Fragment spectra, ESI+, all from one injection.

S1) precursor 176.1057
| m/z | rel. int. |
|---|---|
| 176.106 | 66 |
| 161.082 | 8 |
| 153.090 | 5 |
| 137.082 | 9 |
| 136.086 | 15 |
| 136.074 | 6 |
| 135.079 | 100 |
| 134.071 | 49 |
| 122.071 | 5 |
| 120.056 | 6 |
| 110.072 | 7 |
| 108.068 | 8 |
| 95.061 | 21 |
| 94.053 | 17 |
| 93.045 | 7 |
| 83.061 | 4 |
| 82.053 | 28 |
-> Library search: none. No confident formula. Fragments with one fitting formula: 134.071 C7H8N3+, 122.071 C6H8N3+, 120.056 C6H6N3+, 110.072 C5H8N3+. RT 6.8 min.

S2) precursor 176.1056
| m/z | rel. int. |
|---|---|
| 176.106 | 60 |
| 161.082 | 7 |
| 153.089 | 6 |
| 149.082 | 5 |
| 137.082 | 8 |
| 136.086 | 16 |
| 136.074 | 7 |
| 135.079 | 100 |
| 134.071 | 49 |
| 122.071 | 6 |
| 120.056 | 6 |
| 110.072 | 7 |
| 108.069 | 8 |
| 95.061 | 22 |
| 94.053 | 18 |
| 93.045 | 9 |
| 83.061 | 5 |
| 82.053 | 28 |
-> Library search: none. No confident formula. Fragments with one fitting formula: 137.082 C6H9N4+, 134.071 C7H8N3+, 122.071 C6H8N3+, 120.056 C6H6N3+, 110.072 C5H8N3+. RT 7.2 min.

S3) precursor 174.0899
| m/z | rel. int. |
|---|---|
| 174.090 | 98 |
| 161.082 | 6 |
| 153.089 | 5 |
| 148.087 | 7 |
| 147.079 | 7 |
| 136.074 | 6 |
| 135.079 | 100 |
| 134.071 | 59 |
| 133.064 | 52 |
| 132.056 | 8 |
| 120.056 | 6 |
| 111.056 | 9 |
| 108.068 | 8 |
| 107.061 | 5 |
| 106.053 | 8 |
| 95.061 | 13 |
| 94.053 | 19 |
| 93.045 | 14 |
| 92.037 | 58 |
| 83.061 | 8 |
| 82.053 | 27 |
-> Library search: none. No confident formula. Fragments with one fitting formula: 161.082 C7H13O4+, 134.071 C7H8N3+, 132.056 C7H6N3+, 120.056 C6H6N3+, 107.061 C6H7N2+, 95.061 C5H7N2+. RT 6.3 min.

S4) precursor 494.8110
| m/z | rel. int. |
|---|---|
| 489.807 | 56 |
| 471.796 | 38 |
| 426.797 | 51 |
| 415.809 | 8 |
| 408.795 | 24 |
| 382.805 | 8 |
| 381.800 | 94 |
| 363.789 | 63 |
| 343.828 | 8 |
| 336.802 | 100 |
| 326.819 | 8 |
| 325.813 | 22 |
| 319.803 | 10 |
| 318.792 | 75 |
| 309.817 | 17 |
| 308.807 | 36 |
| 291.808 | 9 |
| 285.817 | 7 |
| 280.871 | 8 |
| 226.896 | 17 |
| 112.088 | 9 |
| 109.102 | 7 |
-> Likely inorganic or metal-containing ion. (p = 0.80). RT 6.8 min.

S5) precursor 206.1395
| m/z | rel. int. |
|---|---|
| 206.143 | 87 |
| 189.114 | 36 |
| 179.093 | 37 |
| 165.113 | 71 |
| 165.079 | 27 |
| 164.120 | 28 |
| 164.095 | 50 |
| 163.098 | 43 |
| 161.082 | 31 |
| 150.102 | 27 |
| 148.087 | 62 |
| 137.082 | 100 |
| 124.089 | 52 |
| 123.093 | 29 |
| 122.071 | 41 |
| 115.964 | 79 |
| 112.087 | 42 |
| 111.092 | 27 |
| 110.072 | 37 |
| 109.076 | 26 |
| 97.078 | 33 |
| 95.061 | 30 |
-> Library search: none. No confident formula. Losses from the precursor: NH3 to 189.114, C2H7N to 161.082. Fragments with one fitting formula: 161.082 C8H9N4+, 137.082 C6H9N4+, 122.071 C6H8N3+, 112.087 C5H10N3+, 111.092 C6H11N2+, 110.072 C5H8N3+, 109.076 C6H9N2+, 95.061 C5H7N2+. RT 7.0 min.

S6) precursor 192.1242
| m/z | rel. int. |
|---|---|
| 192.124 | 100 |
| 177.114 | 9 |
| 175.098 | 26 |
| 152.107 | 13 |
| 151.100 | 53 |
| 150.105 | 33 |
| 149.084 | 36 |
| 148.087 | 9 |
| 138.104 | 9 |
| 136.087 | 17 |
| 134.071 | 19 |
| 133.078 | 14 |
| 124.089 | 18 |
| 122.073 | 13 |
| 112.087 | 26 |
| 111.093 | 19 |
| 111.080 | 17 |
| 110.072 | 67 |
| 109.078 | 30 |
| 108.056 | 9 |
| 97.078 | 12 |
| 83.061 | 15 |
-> The ion is C9H14N5+. A better scan would help confirm this. RT 6.5 min.

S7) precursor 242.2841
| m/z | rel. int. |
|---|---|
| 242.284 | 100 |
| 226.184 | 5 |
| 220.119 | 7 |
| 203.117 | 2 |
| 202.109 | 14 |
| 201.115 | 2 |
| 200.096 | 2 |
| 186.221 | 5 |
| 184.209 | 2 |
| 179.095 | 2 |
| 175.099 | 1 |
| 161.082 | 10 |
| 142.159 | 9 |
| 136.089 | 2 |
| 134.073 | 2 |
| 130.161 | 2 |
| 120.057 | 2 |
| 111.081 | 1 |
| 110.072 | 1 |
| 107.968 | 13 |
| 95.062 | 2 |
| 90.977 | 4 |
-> Best ion formula, uncertain: C16H36N+. RT 7.7 min.

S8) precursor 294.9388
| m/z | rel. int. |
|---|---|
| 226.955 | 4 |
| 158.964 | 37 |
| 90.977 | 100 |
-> Likely inorganic or metal-containing ion. (p = 0.80). RT 7.3 min.

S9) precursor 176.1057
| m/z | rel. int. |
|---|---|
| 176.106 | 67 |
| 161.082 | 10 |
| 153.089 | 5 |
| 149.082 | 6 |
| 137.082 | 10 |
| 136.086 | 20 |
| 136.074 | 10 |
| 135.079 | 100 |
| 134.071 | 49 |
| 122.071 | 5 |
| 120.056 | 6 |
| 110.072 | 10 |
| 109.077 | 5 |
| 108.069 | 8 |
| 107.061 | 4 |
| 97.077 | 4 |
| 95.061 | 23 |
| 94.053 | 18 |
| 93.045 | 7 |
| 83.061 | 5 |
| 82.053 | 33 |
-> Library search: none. No confident formula. Fragments with one fitting formula: 149.082 C7H9N4+, 134.071 C7H8N3+, 122.071 C6H8N3+, 120.056 C6H6N3+, 110.072 C5H8N3+, 109.077 C6H9N2+. RT 7.6 min.

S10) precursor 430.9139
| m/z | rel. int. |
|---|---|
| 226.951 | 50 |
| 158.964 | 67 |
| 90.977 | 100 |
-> Probably not a sample metabolite as such: salt cluster ion, C6H6O12Na7+. (p = 0.84). RT 7.7 min.

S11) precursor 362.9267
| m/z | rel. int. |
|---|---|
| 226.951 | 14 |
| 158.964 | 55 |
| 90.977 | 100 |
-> Probably not a sample metabolite as such: salt cluster ion, C5H5O10Na6+. (p = 0.94). RT 7.7 min.

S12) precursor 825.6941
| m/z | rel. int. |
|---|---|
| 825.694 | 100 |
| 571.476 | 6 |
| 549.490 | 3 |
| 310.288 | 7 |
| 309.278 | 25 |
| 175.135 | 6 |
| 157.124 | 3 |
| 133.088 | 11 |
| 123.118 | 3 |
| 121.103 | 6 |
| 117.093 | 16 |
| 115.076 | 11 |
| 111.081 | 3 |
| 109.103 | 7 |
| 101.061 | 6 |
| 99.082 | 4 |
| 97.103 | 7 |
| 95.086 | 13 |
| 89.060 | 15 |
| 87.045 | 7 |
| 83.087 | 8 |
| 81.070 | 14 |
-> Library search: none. No confident formula. Fragments with one fitting formula: 115.076 C6H11O2+, 111.081 C7H11O+, 95.086 C7H11+, 89.060 C4H9O2+, 81.070 C6H9+. RT 7.4 min.

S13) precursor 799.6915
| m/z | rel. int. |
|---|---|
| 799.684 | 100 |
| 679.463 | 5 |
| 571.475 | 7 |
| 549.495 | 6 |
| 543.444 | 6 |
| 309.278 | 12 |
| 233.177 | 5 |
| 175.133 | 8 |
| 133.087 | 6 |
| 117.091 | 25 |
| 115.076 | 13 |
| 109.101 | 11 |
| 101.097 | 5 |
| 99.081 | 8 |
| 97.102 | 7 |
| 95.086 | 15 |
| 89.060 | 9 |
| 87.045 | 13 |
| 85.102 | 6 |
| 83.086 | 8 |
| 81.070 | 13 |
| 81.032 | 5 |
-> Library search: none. No confident formula. Fragments with one fitting formula: 117.091 C6H13O2+, 115.076 C6H11O2+, 109.101 C8H13+, 99.081 C6H11O+, 95.086 C7H11+, 89.060 C4H9O2+, 87.045 C4H7O2+, 83.086 C6H11+, 81.070 C6H9+. RT 7.3 min.

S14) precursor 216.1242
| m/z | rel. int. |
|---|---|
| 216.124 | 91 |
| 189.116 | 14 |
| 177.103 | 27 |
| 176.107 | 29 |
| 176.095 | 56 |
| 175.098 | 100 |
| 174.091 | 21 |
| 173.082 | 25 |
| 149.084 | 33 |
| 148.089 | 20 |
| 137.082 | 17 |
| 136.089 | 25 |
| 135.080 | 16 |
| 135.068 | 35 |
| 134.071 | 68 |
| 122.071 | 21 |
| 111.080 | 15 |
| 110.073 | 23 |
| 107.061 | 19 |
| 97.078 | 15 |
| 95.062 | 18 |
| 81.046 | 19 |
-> Best ion formula, uncertain: C11H14N5+. The call may need more than this one scan. RT 6.6 min.

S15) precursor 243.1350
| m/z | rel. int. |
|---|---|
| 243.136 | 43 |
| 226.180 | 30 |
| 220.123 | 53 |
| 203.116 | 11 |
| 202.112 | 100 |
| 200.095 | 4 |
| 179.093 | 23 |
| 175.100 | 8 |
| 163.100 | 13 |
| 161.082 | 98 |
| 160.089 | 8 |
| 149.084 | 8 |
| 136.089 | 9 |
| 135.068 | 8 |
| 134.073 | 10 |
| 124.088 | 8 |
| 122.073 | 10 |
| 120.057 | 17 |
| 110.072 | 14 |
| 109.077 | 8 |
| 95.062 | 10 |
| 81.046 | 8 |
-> The ion is C12H15N6+. This ion alone may not settle the call. Much of the strong signal is not assigned to this ion. RT 6.9 min.

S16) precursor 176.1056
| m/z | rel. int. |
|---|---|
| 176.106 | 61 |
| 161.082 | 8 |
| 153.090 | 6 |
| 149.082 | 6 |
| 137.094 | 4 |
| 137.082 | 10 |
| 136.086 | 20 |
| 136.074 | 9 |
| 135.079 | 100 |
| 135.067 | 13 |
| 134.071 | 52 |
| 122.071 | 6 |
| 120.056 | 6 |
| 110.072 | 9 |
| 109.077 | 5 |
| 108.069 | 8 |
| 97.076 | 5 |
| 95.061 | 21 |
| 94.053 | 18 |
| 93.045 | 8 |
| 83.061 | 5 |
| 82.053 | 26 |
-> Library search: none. No confident formula. Fragments with one fitting formula: 161.082 C7H13O4+, 135.067 C6H7N4+, 134.071 C7H8N3+, 122.071 C6H8N3+, 120.056 C6H6N3+, 110.072 C5H8N3+. RT 6.4 min.

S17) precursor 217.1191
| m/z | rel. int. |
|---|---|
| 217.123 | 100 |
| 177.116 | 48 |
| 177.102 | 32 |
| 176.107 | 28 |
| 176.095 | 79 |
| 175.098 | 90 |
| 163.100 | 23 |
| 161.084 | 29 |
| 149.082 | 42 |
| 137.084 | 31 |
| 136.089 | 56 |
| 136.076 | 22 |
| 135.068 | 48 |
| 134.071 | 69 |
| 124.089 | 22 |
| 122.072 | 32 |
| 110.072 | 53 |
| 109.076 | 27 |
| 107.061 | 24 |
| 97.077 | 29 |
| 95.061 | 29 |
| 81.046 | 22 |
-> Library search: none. No confident formula. Fragments with one fitting formula: 134.071 C7H8N3+, 122.072 C6H8N3+, 110.072 C5H8N3+, 109.076 C6H9N2+, 97.077 C5H9N2+, 95.061 C5H7N2+. RT 6.9 min.

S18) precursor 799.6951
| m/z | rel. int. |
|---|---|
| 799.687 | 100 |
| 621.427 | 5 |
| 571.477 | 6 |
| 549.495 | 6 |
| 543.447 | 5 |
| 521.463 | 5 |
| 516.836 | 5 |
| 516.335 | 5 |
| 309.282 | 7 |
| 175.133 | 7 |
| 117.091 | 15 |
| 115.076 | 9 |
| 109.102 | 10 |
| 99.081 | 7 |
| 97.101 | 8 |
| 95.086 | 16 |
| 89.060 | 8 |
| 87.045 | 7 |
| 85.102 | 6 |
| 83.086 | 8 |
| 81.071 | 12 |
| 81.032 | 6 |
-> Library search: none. No confident formula. Fragments with one fitting formula: 117.091 C6H13O2+, 115.076 C6H11O2+, 109.102 C8H13+, 97.101 C7H13+, 95.086 C7H11+, 89.060 C4H9O2+, 83.086 C6H11+, 81.071 C6H9+. RT 7.6 min.

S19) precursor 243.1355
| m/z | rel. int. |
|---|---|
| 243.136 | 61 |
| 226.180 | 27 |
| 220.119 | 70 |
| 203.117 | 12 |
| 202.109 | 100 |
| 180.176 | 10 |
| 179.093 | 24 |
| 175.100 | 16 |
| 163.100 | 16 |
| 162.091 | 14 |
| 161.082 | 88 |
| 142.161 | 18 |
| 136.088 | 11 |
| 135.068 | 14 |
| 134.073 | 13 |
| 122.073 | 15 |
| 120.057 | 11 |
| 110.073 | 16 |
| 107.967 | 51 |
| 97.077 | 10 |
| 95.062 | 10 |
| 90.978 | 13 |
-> The ion is C12H15N6+. This ion alone may not settle the call. RT 7.3 min.

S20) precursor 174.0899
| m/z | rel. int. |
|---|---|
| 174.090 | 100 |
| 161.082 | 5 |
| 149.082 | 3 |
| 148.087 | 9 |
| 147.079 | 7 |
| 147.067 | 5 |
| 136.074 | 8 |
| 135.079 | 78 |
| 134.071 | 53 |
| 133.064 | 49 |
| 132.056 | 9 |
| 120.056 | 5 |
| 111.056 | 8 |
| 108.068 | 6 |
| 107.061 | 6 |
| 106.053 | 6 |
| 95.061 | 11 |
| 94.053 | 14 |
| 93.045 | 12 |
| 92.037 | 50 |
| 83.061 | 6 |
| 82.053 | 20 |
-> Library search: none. No confident formula. Fragments with one fitting formula: 134.071 C7H8N3+, 132.056 C7H6N3+, 120.056 C6H6N3+, 107.061 C6H7N2+, 95.061 C5H7N2+. RT 7.3 min.

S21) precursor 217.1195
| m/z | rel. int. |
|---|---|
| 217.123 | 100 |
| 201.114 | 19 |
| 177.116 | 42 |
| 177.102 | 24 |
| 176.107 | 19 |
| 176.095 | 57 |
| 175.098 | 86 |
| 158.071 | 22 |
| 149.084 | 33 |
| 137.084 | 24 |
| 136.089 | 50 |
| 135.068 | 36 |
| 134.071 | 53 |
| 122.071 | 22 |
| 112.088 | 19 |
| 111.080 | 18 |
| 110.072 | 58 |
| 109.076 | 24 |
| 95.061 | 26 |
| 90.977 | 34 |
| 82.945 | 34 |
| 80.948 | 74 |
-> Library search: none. No confident formula. Fragments with one fitting formula: 122.071 C6H8N3+, 112.088 C5H10N3+, 110.072 C5H8N3+, 109.076 C6H9N2+, 95.061 C5H7N2+. RT 7.6 min.

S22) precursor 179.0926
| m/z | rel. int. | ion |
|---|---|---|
| 179.093 | 26 | C8H11N4O+ (precursor) |
| 162.102 | 12 |  |
| 161.082 | 8 | C8H9N4+ (H2O lost) |
| 139.988 | 8 |  |
| 139.098 | 15 |  |
| 139.061 | 9 | C5H7N4O+ (C3H4 lost) |
| 138.102 | 28 |  |
| 138.086 | 7 |  |
| 137.105 | 7 |  |
| 137.082 | 100 | C6H9N4+ (C2H2O lost) |
| 136.087 | 23 | C7H10N3+ (HNCO lost) |
| 122.071 | 14 | C6H8N3+ (C2H3NO lost) |
| 120.056 | 7 | C6H6N3+ (C2H5NO lost) |
| 116.972 | 16 |  |
| 112.087 | 16 | C5H10N3+ (C3HNO lost) |
| 111.969 | 7 |  |
| 111.092 | 11 | C6H11N2+ (C2N2O lost) |
| 110.072 | 22 | C5H8N3+ (C3H3NO lost) |
| 97.076 | 15 | C5H9N2+ (C3H2N2O lost) |
| 96.056 | 8 | C4H6N3+ (C4H5NO lost) |
| 95.061 | 24 | C5H7N2+ (C3H4N2O lost) |
| 81.045 | 7 | C4H5N2+ (C4H6N2O lost) |
-> Ion C8H11N4O+, likely [M+H]+ of C8H10N4O; structure open. (p = 0.83). RT 7.7 min.

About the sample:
Listed for the study as a whole: Homo sapiens, environmental samples
Acquired on: Orbitrap (Q-Exactive)
Study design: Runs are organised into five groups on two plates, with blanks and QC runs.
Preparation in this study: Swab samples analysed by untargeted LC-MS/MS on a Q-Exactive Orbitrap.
Material: swab
